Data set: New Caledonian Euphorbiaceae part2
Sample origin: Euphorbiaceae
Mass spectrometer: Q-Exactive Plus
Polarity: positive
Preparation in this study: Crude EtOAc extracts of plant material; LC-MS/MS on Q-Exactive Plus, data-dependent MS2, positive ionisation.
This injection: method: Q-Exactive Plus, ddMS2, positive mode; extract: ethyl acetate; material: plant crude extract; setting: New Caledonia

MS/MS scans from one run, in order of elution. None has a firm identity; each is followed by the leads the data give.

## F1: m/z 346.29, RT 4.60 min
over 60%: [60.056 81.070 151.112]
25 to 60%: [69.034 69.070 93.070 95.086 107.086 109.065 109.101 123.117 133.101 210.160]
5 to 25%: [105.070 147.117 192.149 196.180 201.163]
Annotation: Small ions: 109.101 C8H13+, 109.065 C7H9O+, 107.086 C8H11+, 105.070 C8H9+, 95.086 C7H11+, 93.070 C7H9+, 81.070 C6H9+, 69.070 C5H9+, 69.034 C4H5O+. Formula: undetermined. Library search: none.

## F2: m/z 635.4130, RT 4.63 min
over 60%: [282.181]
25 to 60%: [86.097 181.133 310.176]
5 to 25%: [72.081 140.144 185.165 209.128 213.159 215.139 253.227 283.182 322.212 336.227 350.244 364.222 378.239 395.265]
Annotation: Small ions: 140.144 C9H18N+, 86.097 C5H12N+, 72.081 C4H10N+. Commonly read as 86.097 (leucine or isoleucine immonium), though other structures fit. Formula: undetermined. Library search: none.

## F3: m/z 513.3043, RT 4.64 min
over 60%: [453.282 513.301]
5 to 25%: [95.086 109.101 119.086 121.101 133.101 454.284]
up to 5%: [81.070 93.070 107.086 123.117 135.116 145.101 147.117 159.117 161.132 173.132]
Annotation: Small ions: 119.086 C9H11+, 109.101 C8H13+, 95.086 C7H11+. Formula: undetermined. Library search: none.

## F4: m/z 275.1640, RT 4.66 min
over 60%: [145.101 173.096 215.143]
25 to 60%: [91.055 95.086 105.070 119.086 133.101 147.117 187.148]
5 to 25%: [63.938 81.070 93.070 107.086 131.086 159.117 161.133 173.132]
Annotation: Small ions: 173.132 C13H17+, 131.086 C10H11+, 119.086 C9H11+, 107.086 C8H11+, 105.070 C8H9+, 95.086 C7H11+, 93.070 C7H9+, 91.055 C7H7+, 81.070 C6H9+. Commonly read as 91.055 (benzyl or tropylium), though other structures fit. Formula: undetermined. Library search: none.

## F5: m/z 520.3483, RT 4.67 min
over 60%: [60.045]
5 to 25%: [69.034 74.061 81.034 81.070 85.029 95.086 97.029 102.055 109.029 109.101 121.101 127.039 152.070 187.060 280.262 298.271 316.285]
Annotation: Small ions: 127.039 C6H7O3+, 109.101 C8H13+, 109.029 C6H5O2+, 102.055 C4H8NO2+, 97.029 C5H5O2+, 95.086 C7H11+, 85.029 C4H5O2+, 81.070 C6H9+, 81.034 C5H5O+, 74.061 C3H8NO+, 69.034 C4H5O+, 60.045 C2H6NO+. Formula: undetermined. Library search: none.

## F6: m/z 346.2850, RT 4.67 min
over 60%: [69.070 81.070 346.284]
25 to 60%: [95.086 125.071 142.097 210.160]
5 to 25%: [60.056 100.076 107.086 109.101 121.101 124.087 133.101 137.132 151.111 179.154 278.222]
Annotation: Small ions: 142.097 C6H12N3O+, 137.132 C10H17+, 125.071 C6H9N2O+, 124.087 C6H10N3+, 109.101 C8H13+, 107.086 C8H11+, 100.076 C5H10NO+, 95.086 C7H11+, 81.070 C6H9+, 69.070 C5H9+. Formula: undetermined. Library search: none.

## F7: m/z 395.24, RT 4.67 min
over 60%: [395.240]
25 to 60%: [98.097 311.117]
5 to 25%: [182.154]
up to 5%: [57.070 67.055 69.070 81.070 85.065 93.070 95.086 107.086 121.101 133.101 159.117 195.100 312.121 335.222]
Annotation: Small ions: 98.097 C6H12N+, 95.086 C7H11+, 81.070 C6H9+. Formula: undetermined. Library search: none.

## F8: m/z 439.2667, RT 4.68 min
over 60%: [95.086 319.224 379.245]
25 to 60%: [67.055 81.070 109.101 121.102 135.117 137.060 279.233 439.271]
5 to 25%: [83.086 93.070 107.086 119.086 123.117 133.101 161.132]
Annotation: Small ions: 119.086 C9H11+, 109.101 C8H13+, 107.086 C8H11+, 95.086 C7H11+, 93.070 C7H9+, 83.086 C6H11+, 81.070 C6H9+, 67.055 C5H7+. Formula: undetermined. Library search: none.

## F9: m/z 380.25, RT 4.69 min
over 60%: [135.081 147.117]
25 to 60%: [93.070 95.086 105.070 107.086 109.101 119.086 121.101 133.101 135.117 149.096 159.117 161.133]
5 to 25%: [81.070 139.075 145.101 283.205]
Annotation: Small ions: 149.096 C10H13O+, 135.081 C9H11O+, 119.086 C9H11+, 109.101 C8H13+, 107.086 C8H11+, 105.070 C8H9+, 95.086 C7H11+, 93.070 C7H9+, 81.070 C6H9+. Formula: undetermined. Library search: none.

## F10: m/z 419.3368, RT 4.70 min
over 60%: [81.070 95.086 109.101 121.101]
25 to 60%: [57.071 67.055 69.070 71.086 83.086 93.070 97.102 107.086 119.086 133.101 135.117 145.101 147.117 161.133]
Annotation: Small ions: 119.086 C9H11+, 109.101 C8H13+, 107.086 C8H11+, 97.102 C7H13+, 95.086 C7H11+, 93.070 C7H9+, 83.086 C6H11+, 81.070 C6H9+, 71.086 C5H11+, 69.070 C5H9+, 67.055 C5H7+, 57.071 C4H9+. Formula: undetermined. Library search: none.

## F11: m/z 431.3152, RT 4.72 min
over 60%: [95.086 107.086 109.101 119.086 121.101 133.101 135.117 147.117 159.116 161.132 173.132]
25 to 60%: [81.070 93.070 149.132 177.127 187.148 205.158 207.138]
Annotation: Small ions: 173.132 C13H17+, 119.086 C9H11+, 109.101 C8H13+, 107.086 C8H11+, 95.086 C7H11+, 93.070 C7H9+, 81.070 C6H9+. Formula: undetermined. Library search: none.

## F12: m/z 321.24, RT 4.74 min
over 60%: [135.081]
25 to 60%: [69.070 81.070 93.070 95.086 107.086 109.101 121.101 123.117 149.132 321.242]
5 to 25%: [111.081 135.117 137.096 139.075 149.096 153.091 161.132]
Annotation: Small ions: 111.081 C7H11O+, 109.101 C8H13+, 107.086 C8H11+, 95.086 C7H11+, 93.070 C7H9+, 81.070 C6H9+, 69.070 C5H9+. Formula: undetermined. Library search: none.

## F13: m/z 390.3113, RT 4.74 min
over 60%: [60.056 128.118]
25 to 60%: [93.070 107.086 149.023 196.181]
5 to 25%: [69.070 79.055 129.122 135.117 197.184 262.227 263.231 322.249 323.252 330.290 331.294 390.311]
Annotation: Small ions: 128.118 C6H14N3+, 107.086 C8H11+, 93.070 C7H9+, 79.055 C6H7+, 69.070 C5H9+. Formula: undetermined. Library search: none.

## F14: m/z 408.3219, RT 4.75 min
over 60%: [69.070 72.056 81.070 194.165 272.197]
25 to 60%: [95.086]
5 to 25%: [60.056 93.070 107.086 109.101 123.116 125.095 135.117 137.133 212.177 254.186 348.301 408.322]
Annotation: Small ions: 137.133 C10H17+, 109.101 C8H13+, 107.086 C8H11+, 95.086 C7H11+, 93.070 C7H9+, 81.070 C6H9+, 69.070 C5H9+. Formula: undetermined. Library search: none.

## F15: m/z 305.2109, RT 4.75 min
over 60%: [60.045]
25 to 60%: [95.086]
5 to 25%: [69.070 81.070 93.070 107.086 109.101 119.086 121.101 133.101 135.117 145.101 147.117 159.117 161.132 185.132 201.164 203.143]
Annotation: Small ions: 119.086 C9H11+, 109.101 C8H13+, 107.086 C8H11+, 95.086 C7H11+, 93.070 C7H9+, 81.070 C6H9+, 69.070 C5H9+, 60.045 C2H6NO+. Formula: undetermined. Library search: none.

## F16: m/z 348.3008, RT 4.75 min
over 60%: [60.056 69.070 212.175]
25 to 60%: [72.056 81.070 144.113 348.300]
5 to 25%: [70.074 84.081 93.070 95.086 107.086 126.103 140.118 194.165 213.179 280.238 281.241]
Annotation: Small ions: 144.113 C6H14N3O+, 140.118 C7H14N3+, 126.103 C6H12N3+, 107.086 C8H11+, 95.086 C7H11+, 93.070 C7H9+, 84.081 C5H10N+, 81.070 C6H9+, 69.070 C5H9+. Commonly read as 84.081 (lysine or pipecolate immonium), though other structures fit. Formula: undetermined. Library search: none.

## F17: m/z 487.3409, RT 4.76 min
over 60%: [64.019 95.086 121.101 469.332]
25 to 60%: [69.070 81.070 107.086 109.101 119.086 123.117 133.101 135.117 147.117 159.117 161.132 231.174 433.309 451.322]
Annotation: Small ions: 119.086 C9H11+, 109.101 C8H13+, 107.086 C8H11+, 95.086 C7H11+, 81.070 C6H9+, 69.070 C5H9+. Formula: undetermined. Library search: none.

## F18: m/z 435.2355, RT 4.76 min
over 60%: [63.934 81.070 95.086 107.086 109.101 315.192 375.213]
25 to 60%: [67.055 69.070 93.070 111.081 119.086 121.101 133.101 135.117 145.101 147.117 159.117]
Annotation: Small ions: 119.086 C9H11+, 111.081 C7H11O+, 109.101 C8H13+, 107.086 C8H11+, 95.086 C7H11+, 93.070 C7H9+, 81.070 C6H9+, 69.070 C5H9+, 67.055 C5H7+. Formula: undetermined. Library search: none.

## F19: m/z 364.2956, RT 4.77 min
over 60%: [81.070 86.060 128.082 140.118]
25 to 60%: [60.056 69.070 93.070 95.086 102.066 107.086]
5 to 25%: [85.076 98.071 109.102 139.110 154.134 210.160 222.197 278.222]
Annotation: Small ions: 154.134 C8H16N3+, 140.118 C7H14N3+, 128.082 C5H10N3O+, 109.102 C8H13+, 107.086 C8H11+, 102.066 C3H8N3O+, 98.071 C4H8N3+, 95.086 C7H11+, 93.070 C7H9+, 86.060 C4H8NO+, 85.076 C4H9N2+, 81.070 C6H9+, 69.070 C5H9+. Formula: undetermined. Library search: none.

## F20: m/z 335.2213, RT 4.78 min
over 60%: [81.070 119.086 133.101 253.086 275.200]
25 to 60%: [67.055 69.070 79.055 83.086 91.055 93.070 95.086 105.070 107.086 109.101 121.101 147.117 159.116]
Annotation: Small ions: 119.086 C9H11+, 109.101 C8H13+, 107.086 C8H11+, 105.070 C8H9+, 95.086 C7H11+, 93.070 C7H9+, 91.055 C7H7+, 83.086 C6H11+, 81.070 C6H9+, 79.055 C6H7+, 69.070 C5H9+, 67.055 C5H7+. Commonly read as 91.055 (benzyl or tropylium), though other structures fit. Formula: undetermined. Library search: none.

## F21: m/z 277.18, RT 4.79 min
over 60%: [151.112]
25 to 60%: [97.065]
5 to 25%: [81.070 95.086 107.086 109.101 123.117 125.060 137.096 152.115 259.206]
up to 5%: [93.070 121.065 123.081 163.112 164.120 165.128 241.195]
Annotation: Small ions: 125.060 C7H9O2+, 109.101 C8H13+, 107.086 C8H11+, 97.065 C6H9O+, 95.086 C7H11+, 81.070 C6H9+. Formula: undetermined. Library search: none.

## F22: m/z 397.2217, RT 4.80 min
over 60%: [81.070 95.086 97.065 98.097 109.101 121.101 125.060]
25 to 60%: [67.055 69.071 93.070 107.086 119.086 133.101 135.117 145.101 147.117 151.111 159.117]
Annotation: Small ions: 125.060 C7H9O2+, 119.086 C9H11+, 109.101 C8H13+, 107.086 C8H11+, 98.097 C6H12N+, 97.065 C6H9O+, 95.086 C7H11+, 93.070 C7H9+, 81.070 C6H9+, 69.071 C5H9+, 67.055 C5H7+. Formula: undetermined. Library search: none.

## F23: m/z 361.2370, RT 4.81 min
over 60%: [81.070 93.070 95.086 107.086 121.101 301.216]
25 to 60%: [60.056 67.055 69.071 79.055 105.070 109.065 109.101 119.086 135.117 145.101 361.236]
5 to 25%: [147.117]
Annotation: Small ions: 119.086 C9H11+, 109.101 C8H13+, 109.065 C7H9O+, 107.086 C8H11+, 105.070 C8H9+, 95.086 C7H11+, 93.070 C7H9+, 81.070 C6H9+, 79.055 C6H7+, 69.071 C5H9+, 67.055 C5H7+. Formula: undetermined. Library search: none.

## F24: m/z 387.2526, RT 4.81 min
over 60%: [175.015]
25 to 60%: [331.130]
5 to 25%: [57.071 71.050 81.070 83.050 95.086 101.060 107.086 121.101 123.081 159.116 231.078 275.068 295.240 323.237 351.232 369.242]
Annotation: Small ions: 123.081 C8H11O+, 107.086 C8H11+, 101.060 C5H9O2+, 95.086 C7H11+, 83.050 C5H7O+, 81.070 C6H9+, 71.050 C4H7O+, 57.071 C4H9+. Formula: undetermined. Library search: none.

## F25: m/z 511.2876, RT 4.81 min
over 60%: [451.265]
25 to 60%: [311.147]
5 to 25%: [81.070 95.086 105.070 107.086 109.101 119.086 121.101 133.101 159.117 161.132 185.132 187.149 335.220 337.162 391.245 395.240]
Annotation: Small ions: 119.086 C9H11+, 109.101 C8H13+, 107.086 C8H11+, 105.070 C8H9+, 95.086 C7H11+, 81.070 C6H9+. Formula: undetermined. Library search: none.
